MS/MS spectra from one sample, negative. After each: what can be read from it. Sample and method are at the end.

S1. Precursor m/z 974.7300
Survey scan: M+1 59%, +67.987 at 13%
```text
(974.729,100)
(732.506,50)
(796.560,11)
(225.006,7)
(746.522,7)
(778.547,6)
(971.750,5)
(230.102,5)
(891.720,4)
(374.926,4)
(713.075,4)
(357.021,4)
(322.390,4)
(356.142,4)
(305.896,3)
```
Tentative composition C58H101O11-. The selected precursor is its M+1 isotope peak. tR 524 s. Collision energy 35.

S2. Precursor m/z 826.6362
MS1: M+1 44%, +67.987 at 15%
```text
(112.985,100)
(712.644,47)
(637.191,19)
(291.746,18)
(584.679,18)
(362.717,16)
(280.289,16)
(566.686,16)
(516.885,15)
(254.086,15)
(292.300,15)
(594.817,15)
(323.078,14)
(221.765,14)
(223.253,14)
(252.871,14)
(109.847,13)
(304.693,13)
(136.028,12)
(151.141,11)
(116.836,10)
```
Tentative composition C45H89NNaO10-. This ion alone may not settle the call. tR 584 s. Collision energy 35.

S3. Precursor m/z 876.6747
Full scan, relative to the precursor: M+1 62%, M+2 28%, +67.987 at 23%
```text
(831.666,100)
(699.558,64)
(741.604,48) (C47H81O6- (CH13NO6 lost))
(439.396,11) (C31H51O-)
(158.974,8)
(438.393,7) (C27H52NO3-)
(627.520,4) (C37H71O7-)
(609.506,4) (C37H69O6-)
(669.623,4)
(100.933,4)
```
Ion formula C48H94NO12-; adduct and structure open. A better scan would help confirm this. tR 523 s. Collision energy 35.

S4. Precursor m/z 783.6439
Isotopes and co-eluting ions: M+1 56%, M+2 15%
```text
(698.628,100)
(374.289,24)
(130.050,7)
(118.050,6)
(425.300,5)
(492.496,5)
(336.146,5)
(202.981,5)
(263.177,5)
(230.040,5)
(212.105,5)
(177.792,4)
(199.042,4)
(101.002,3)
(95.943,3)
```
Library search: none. No confident formula. tR 565 s. Collision energy 35.

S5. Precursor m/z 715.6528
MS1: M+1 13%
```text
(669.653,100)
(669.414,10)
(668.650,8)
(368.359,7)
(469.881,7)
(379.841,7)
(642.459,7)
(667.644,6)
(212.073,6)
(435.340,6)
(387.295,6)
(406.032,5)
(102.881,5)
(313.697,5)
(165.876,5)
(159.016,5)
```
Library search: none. Ranked ion formulas (unconfirmed): C42H87N2O6-, score 0.13. tR 608 s. Collision energy 35.

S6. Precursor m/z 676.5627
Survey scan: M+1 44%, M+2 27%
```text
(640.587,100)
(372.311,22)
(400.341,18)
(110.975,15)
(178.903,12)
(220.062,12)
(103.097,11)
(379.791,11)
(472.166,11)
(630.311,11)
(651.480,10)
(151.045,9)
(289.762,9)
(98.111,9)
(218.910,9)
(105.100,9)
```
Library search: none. Ranked ion formulas (unconfirmed): C39H79ClNO5-, score 0.24. Losses from the precursor: HCl to 640.587. tR 518 s. Collision energy 35.

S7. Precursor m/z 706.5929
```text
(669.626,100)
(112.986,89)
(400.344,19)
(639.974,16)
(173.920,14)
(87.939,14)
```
Tentative composition C41H83ClNO5-. The selected precursor is its M+2 isotope peak. tR 557 s. Collision energy 35.

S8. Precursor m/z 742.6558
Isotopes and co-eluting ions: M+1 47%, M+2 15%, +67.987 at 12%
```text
(697.651,100)
(366.380,8)
(412.386,7)
(411.382,5) (C26H51O3-)
(455.427,5)
(365.377,5) (C25H49O-)
(467.427,3)
```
Likely formula C43H87NO5 ([M+HCOO]-, ion C44H88NO7-). Class: Sphingolipids. tR 579 s. Collision energy 35.

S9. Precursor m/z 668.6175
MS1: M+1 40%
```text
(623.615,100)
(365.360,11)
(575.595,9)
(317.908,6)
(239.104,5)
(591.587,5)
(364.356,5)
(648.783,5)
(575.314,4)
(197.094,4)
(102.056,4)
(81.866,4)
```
Likely inorganic or metal-containing ion. tR 605 s. Collision energy 35.

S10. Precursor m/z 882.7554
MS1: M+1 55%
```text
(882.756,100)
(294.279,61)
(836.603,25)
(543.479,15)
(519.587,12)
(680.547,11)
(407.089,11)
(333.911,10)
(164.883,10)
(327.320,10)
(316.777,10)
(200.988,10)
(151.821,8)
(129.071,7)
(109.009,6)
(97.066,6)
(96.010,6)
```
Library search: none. No confident formula. tR 615 s. Collision energy 35.

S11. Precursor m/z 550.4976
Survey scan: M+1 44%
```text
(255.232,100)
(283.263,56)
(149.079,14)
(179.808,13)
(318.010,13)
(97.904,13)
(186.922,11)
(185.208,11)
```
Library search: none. Ranked ion formulas (unconfirmed): C31H69NO4P-, score 0.30. tR 541 s. Collision energy 35.

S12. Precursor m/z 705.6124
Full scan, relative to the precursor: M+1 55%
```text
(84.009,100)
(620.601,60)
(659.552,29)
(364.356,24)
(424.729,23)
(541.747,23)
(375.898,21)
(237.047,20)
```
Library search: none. Ranked ion formulas (unconfirmed): C43H81N2O5-, score 0.10. tR 594 s. Collision energy 35.

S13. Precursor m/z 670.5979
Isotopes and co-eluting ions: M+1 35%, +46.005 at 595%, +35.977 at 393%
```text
(670.598,100) (C40H80NO6- precursor)
(356.279,36) (C20H38NO4-)
(374.290,33) (C20H40NO5-)
(118.051,11) (C4H8NO3-)
(130.050,10) (C5H8NO3-)
(267.231,9) (C17H31O2-)
(327.697,9)
(102.994,8)
(141.883,8)
(80.101,7)
```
Tentatively the lipid Cer 40:0;O5 (C40H81NO6, [M-H]-). A better scan would help confirm this. tR 522 s. Collision energy 35.

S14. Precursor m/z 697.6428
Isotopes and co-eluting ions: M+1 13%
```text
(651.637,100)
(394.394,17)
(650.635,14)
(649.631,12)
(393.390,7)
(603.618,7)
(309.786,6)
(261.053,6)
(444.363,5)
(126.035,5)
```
Likely inorganic or metal-containing ion. tR 626 s. Collision energy 35.

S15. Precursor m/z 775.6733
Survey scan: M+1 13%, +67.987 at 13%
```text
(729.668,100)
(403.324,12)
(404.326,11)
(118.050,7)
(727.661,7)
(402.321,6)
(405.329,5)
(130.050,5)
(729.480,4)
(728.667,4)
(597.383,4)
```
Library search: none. No confident formula. Losses from the precursor: CH2O2 to 729.668. tR 599 s. Collision energy 35.

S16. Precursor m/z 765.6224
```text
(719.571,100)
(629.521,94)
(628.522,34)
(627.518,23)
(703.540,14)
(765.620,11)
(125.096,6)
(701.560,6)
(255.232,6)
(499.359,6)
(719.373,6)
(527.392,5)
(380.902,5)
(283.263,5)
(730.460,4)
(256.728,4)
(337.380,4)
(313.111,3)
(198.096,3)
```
Tentative composition C46H85O8-. Some main peaks are unassigned, so the spectrum may be mixed. The spectrum may be mixed. tR 539 s. Collision energy 35.

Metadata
Sample origin: Homo sapiens
Acquired on: Obitrap ID-X Tribrid
Study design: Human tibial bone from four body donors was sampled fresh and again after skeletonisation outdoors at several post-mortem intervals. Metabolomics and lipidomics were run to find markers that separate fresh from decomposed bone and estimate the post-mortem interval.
Sample metadata: method: HILIC, negative ESI, metabolomics; time: 834 days post-mortem; clinical group: deceased body donor; material: tibial bone; decomposition stage: Skeletonised
Data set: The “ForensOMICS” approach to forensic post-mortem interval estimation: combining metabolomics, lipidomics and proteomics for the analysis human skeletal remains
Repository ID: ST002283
